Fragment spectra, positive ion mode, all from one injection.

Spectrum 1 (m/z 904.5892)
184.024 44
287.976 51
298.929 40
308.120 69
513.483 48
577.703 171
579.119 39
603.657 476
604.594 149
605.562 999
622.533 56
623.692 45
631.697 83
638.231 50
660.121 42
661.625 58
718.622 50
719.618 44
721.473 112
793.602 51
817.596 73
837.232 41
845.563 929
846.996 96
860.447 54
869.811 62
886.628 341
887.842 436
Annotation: Main product ions: 817.596 C45H86O10P+, 719.618 C45H83O6+, 718.622 C41H84NO8+, 622.533 C38H73NO3P+, 287.976 C5H7NO11P+, 184.024 C7H6NO5+. Likely the lipid PI 38:4 (C47H83O13P, [M+NH4]+). tR 35.2 min.

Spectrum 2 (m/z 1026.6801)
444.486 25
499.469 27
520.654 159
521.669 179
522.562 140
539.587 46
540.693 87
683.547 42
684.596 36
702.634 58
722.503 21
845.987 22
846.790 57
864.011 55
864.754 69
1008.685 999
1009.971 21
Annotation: Best ion formula, uncertain: C52H98NO18+. What was isolated is the M+2 isotope of that ion. tR 35.3 min.

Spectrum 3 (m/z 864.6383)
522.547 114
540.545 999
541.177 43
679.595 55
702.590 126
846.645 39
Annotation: Ion C46H90NO13+, likely [M+H]+ of C46H89NO13; structure open. Class: Sphingolipids. A better scan would help confirm this. (p = 0.92). tR 35.3 min.

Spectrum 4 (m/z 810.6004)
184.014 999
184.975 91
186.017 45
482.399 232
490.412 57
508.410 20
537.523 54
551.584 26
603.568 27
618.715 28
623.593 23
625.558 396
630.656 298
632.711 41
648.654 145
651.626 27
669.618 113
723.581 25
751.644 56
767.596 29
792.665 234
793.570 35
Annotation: Fragment formulas: 669.618 C45H81O3+, 630.656 C43H84NO+, 537.523 C35H69O3+. A weak lead: PC 38:4, C46H84NO8P, [M+H]+. (p = 0.56). tR 35.4 min.

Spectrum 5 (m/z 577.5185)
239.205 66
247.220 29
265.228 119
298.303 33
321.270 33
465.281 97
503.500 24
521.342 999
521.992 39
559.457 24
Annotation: Ion formula C37H69O4+; adduct and structure open. A better scan would help confirm this. Some main peaks are unassigned, so the spectrum may be mixed. tR 35.4 min.

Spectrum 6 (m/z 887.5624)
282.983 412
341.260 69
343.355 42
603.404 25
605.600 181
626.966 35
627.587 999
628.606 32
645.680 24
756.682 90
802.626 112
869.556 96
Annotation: Ion formula C45H85NaO13P+; adduct and structure open. A better scan would help confirm this. tR 35.5 min.

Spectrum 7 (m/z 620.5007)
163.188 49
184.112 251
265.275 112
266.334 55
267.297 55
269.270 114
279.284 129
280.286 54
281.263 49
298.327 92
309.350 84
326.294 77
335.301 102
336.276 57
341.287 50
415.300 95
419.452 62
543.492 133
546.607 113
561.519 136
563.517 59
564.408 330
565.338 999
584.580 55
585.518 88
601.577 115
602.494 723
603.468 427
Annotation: Ion formula C34H71NO6P+; adduct and structure open. A better scan would help confirm this. tR 35.6 min.

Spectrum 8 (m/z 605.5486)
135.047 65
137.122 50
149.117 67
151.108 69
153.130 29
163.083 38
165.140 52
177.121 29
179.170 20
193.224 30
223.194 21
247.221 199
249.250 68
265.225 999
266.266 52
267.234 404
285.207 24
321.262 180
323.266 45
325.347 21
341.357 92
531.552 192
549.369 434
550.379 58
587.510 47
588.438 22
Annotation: Best ion formula, uncertain: C39H73O4+. A better scan would help confirm this. tR 35.7 min.

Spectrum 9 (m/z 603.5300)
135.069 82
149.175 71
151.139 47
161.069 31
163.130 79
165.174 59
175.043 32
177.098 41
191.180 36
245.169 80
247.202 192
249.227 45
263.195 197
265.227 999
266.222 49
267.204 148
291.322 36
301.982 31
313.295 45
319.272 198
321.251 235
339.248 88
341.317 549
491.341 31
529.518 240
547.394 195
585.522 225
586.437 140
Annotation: Losses from the precursor: H2O to 585.522. Best ion formula, uncertain: C39H71O4+. A better scan would help confirm this. Some main peaks are unassigned, so the spectrum may be mixed. tR 35.8 min.

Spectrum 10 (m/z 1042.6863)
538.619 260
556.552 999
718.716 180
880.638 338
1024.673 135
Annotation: Losses from the precursor: H2O to 1024.673, C6H10O5 to 880.638. No formula scored well. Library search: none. tR 35.9 min.

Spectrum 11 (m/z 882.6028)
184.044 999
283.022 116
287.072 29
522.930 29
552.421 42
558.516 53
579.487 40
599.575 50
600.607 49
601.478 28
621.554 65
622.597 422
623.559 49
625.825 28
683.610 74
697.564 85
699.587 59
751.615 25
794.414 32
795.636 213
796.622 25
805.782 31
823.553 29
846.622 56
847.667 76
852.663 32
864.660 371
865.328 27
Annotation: Best ion formula, uncertain: C52H85NO8P+. A better scan would help confirm this. tR 36.1 min.

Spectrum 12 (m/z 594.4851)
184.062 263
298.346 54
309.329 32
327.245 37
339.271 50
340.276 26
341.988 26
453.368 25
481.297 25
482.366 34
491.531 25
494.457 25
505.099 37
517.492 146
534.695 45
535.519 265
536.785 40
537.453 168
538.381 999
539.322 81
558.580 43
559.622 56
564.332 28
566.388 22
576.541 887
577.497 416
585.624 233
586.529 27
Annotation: Best ion formula, uncertain: C32H69NO6P+. A better scan would help confirm this. Some main peaks are unassigned, so the spectrum may be mixed. tR 36.1 min.

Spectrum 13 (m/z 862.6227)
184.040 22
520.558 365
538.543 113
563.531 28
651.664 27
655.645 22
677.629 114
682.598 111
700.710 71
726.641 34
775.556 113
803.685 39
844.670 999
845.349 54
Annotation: Best ion formula, uncertain: C46H88NO13+. A better scan would help confirm this. Some main peaks are unassigned, so the spectrum may be mixed. tR 36.2 min.

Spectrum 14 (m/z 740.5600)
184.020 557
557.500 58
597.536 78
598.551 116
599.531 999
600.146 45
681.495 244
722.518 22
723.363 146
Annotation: Best ion formula, uncertain: C42H79NO7P+. A better scan would help confirm this. tR 36.2 min.

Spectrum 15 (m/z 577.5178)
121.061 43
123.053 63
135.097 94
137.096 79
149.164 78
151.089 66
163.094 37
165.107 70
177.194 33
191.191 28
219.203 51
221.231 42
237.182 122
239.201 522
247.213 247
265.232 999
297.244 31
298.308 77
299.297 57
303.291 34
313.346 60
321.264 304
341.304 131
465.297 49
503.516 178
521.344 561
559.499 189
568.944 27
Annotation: Ion formula C37H69O4+; adduct and structure open. A better scan would help confirm this. tR 36.4 min.

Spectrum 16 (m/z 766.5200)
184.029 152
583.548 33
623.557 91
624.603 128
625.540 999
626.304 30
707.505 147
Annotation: Best ion formula, uncertain: C43H75NO8P+. What was isolated is the M+2 isotope of that ion. tR 36.5 min.

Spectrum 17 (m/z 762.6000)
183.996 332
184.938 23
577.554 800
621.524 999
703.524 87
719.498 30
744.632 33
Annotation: Main product ions: 703.524 C39H76O8P+, 621.524 C35H74O6P+, 577.554 C38H73O3+. Best ion formula, uncertain: C42H85NO8P+. (p = 0.72). tR 36.5 min.

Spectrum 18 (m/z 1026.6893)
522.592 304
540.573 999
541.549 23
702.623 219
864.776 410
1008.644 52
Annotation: Best ion formula, uncertain: C52H100NO18+. A better scan would help confirm this. Some main peaks are unassigned, so the spectrum may be mixed. tR 37.2 min.

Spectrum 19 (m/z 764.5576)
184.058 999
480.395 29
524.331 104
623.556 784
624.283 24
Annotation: Best ion formula, uncertain: C44H79NO7P+. tR 37.4 min.

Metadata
Organism: Homo sapiens
Acquired on: LTQ Orbitrap Velos
Preparation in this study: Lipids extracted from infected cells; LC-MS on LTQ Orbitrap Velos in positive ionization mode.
Strain: 2B4
Treatment: icSARS-CoV infection
Method: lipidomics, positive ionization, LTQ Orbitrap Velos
Time: 48 h post-infection
Material: cells
Dose: MOI 5
Study: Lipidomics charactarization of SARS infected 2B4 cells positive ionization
Keywords: proteomics
